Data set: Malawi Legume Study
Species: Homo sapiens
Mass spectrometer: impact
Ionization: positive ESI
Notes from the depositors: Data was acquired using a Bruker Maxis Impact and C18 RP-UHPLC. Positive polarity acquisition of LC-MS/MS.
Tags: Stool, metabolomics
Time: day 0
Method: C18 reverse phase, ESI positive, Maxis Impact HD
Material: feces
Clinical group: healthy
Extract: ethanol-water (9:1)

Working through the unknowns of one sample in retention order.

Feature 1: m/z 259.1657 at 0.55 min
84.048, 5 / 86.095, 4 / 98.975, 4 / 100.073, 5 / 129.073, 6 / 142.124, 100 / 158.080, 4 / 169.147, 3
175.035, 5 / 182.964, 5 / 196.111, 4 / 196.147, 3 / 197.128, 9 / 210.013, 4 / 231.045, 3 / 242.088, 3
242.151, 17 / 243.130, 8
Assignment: Ion formula probably C12H23N2O4+. The call may need more than this one scan. Confidence 0.56.
Peaks:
- 197.128 = C10H17N2O2+ (C2H6O2 lost)
- 142.124 = C8H16NO+

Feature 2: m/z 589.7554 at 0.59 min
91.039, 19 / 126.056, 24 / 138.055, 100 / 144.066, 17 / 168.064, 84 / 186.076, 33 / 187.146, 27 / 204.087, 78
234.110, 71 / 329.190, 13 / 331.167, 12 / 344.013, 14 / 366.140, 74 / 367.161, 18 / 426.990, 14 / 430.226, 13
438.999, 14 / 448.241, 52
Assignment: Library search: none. Formula: undetermined. Fragments with one fitting formula: 144.066 C6H10NO3+, 126.056 C6H8NO2+, 91.039 C3H7O3+.

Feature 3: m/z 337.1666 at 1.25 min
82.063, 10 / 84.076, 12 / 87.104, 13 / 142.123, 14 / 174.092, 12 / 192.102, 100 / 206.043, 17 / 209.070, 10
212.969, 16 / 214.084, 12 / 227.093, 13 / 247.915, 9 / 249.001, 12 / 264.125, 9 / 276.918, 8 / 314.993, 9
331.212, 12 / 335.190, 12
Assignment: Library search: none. Ranked ion formulas (unconfirmed): C19H21N4O2+ (48% of fragment height).

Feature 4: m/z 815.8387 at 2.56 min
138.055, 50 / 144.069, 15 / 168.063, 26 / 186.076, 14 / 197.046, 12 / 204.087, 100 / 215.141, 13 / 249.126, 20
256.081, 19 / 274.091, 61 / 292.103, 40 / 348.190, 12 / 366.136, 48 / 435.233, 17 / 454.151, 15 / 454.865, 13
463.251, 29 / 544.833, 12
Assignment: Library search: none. Formula: undetermined.

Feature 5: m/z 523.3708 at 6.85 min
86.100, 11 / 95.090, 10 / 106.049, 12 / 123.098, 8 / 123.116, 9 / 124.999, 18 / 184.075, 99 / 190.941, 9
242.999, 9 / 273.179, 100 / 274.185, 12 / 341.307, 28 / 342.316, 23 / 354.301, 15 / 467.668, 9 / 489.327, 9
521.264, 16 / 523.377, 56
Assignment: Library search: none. Formula: undetermined. Fragments with one fitting formula: 123.116 C9H15+, 106.049 C3H8NO3+.

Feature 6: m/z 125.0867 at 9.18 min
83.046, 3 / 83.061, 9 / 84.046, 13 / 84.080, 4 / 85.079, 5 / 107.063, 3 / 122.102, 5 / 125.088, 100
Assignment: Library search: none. Formula: undetermined.
